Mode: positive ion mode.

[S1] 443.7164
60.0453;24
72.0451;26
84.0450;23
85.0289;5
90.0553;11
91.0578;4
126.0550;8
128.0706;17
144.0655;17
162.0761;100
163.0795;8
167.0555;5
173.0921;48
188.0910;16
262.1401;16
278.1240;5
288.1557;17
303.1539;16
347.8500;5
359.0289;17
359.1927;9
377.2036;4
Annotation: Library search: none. No confident formula. Fragments with one fitting formula: 173.0921 C7H13N2O3+, 144.0655 C6H10NO3+, 128.0706 C6H10NO2+, 126.0550 C6H8NO2+, 90.0553 C3H8NO2+, 84.0450 C4H6NO+, 72.0451 C3H6NO+. RT 6.4 min.

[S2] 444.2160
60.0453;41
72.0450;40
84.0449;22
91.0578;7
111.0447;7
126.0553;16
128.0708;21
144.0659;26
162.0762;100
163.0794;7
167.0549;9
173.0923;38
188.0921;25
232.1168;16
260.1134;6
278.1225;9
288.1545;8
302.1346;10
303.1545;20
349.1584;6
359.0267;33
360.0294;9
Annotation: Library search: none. No confident formula. Fragments with one fitting formula: 173.0923 C7H13N2O3+, 144.0659 C6H10NO3+, 128.0708 C6H10NO2+, 126.0553 C6H8NO2+, 111.0447 C6H7O2+, 84.0449 C4H6NO+, 72.0450 C3H6NO+. RT 6.5 min.

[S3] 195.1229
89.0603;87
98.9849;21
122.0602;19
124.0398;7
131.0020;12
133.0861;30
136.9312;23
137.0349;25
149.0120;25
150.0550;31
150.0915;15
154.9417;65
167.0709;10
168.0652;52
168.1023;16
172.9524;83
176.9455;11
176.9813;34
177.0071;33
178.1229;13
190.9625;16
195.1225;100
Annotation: Best ion formula, uncertain: C11H16NO2+. What was isolated is the M+1 isotope of that ion. RT 6.5 min.

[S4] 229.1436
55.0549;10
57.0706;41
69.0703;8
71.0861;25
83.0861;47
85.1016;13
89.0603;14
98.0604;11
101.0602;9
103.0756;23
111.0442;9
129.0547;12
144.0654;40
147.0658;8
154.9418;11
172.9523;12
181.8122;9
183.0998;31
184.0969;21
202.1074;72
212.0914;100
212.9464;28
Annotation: Best ion formula, uncertain: C10H22NaO4+. This spectrum alone may not be enough to confirm it. RT 6.6 min.

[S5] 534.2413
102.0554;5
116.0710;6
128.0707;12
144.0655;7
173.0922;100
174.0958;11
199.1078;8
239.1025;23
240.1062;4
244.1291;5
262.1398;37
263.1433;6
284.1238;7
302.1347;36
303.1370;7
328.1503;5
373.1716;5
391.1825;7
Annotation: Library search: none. No confident formula. Fragments with one fitting formula: 173.0922 C7H13N2O3+, 144.0655 C6H10NO3+, 128.0707 C6H10NO2+, 116.0710 C5H10NO2+, 102.0554 C4H8NO2+. RT 6.8 min.

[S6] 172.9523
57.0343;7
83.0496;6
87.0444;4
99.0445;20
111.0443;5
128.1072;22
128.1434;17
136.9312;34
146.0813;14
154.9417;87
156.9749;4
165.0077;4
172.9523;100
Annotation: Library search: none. No confident formula. Mass differences fit H2O to 154.9417, 2 H2O to 136.9312. RT 7.2 min.

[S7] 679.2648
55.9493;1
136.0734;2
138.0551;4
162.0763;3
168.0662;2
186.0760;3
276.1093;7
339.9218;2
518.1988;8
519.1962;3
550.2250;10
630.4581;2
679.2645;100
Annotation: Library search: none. No confident formula. Fragments with one fitting formula: 168.0662 C8H10NO3+, 138.0551 C7H8NO2+. RT 7.2 min.

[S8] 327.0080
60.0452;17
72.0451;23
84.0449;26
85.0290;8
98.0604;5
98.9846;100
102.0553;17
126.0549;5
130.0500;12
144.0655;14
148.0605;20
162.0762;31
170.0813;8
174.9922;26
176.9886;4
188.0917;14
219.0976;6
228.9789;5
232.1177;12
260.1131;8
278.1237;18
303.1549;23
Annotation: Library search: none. No confident formula. Fragments with one fitting formula: 126.0549 C6H8NO2+, 102.0553 C4H8NO2+, 85.0290 C4H5O2+, 84.0449 C4H6NO+, 72.0451 C3H6NO+. RT 7.2 min.

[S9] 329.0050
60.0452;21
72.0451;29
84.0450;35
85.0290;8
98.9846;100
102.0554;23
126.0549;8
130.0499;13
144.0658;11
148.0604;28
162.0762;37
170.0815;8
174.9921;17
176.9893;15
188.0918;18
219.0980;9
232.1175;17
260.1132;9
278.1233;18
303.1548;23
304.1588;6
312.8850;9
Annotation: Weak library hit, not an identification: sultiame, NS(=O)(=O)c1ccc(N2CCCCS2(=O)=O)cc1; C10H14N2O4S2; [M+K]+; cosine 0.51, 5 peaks. No confident formula. Fragments with one fitting formula: 126.0549 C6H8NO2+, 102.0554 C4H8NO2+, 85.0290 C4H5O2+, 84.0450 C4H6NO+, 72.0451 C3H6NO+, 60.0452 C2H6NO+. RT 7.2 min.

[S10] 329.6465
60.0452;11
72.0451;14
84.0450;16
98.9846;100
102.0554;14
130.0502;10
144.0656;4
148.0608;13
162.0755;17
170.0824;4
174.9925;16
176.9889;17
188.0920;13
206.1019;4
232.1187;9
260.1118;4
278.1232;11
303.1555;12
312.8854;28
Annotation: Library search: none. No confident formula. Fragments with one fitting formula: 102.0554 C4H8NO2+, 84.0450 C4H6NO+, 72.0451 C3H6NO+. RT 7.2 min.

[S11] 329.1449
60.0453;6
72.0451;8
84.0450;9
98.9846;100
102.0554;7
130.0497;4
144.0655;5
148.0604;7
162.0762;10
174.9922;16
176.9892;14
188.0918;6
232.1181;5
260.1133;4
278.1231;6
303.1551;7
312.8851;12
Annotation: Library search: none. No confident formula. Fragments with one fitting formula: 144.0655 C6H10NO3+, 102.0554 C4H8NO2+, 84.0450 C4H6NO+, 72.0451 C3H6NO+. RT 7.3 min.

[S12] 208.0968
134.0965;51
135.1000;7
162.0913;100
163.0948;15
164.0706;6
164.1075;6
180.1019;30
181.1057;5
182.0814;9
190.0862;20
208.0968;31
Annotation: Likely formula C11H13NO3 ([M+H]+, ion C11H14NO3+). RT 7.4 min.
Annotated peaks: 134.0965: C9H12N+ loss of C2H2O3 | 162.0913: C10H12NO+ loss of CH2O2 | 164.0706: C9H10NO2+ loss of C2H4O | 164.1075: C10H14NO+ loss of CO2 | 180.1019: C10H14NO2+ loss of CO | 182.0814: C9H12NO3+ loss of C2H2 | 190.0862: C11H12NO2+ loss of H2O | 208.0968: C11H14NO3+ (precursor)

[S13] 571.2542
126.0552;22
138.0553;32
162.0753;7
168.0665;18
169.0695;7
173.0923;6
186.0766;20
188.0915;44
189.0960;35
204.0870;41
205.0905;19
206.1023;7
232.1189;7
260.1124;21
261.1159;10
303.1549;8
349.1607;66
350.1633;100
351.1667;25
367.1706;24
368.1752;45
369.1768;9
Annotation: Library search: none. No confident formula. Fragments with one fitting formula: 173.0923 C7H13N2O3+, 168.0665 C8H10NO3+, 138.0553 C7H8NO2+, 126.0552 C6H8NO2+. RT 7.4 min.

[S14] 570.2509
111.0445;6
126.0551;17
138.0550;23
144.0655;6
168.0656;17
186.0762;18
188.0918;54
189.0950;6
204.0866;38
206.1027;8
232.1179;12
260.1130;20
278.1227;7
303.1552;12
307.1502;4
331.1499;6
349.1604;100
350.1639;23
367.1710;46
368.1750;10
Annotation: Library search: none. No confident formula. Fragments with one fitting formula: 144.0655 C6H10NO3+, 138.0550 C7H8NO2+, 126.0551 C6H8NO2+, 111.0445 C6H7O2+. RT 7.5 min.

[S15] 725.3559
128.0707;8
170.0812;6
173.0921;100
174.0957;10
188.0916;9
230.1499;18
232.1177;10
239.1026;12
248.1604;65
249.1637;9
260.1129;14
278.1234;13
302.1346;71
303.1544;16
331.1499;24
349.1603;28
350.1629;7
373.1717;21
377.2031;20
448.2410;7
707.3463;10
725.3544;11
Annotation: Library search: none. Tentative formulas, best first: C36H49N6O10+, score 0.23. Fragments with one fitting formula: 173.0921 C7H13N2O3+, 128.0707 C6H10NO2+. RT 7.7 min.

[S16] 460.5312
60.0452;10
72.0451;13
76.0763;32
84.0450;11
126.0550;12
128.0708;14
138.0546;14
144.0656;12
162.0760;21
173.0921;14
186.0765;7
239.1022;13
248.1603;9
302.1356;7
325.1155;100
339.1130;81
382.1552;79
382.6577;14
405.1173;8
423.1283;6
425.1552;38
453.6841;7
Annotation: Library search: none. No confident formula. Fragments with one fitting formula: 173.0921 C7H13N2O3+, 144.0656 C6H10NO3+, 128.0708 C6H10NO2+, 126.0550 C6H8NO2+, 84.0450 C4H6NO+, 76.0763 C3H10NO+, 72.0451 C3H6NO+, 60.0452 C2H6NO+. RT 7.8 min.

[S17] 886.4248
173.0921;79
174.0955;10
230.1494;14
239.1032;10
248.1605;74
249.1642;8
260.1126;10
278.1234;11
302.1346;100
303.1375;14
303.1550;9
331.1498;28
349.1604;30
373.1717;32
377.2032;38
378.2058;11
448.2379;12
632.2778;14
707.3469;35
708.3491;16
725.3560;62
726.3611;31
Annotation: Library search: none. No confident formula. Fragments with one fitting formula: 173.0921 C7H13N2O3+. RT 7.8 min.

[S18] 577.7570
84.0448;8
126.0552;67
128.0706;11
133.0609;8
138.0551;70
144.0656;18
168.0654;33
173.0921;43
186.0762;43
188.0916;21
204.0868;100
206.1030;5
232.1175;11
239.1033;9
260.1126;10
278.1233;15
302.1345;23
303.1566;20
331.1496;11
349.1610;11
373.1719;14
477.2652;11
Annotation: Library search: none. No confident formula. Fragments with one fitting formula: 173.0921 C7H13N2O3+, 144.0656 C6H10NO3+, 138.0551 C7H8NO2+, 128.0706 C6H10NO2+, 126.0552 C6H8NO2+, 84.0448 C4H6NO+. RT 7.9 min.

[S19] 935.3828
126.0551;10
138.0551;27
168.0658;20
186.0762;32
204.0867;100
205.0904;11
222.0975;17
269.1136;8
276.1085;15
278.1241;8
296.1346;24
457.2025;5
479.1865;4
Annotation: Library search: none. No confident formula. Fragments with one fitting formula: 168.0658 C8H10NO3+, 138.0551 C7H8NO2+, 126.0551 C6H8NO2+. RT 7.9 min.

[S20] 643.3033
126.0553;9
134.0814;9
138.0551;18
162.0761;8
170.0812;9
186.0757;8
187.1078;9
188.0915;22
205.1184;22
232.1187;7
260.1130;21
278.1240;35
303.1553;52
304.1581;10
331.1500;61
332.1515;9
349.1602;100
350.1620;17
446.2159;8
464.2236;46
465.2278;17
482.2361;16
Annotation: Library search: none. No confident formula. Fragments with one fitting formula: 170.0812 C8H12NO3+, 138.0551 C7H8NO2+, 134.0814 C5H12NO3+, 126.0553 C6H8NO2+. RT 8.0 min.

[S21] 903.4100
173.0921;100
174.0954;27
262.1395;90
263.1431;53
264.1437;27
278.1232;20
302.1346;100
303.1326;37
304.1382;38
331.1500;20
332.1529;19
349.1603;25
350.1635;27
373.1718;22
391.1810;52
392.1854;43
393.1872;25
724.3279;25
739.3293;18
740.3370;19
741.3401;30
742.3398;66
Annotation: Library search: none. No confident formula. Fragments with one fitting formula: 173.0921 C7H13N2O3+. RT 8.1 min.

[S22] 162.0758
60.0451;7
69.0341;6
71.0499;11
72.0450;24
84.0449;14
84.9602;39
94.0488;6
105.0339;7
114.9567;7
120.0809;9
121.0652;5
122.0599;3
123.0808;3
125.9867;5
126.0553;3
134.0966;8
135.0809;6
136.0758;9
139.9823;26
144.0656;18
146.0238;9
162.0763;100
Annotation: Ion formula C6H12NO4+; adduct and structure open. RT 8.2 min.

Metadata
Organism or sample type: Clostridium difficile
Mass spectrometer: UHPLC dionex 3000- qExactive Focus
Material: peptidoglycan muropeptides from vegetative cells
Time: 6 h exponential growth
Medium: sporulation medium
Strain: 630Δerm
Study: 2020 LCMS CdifficilePGs deacetylation
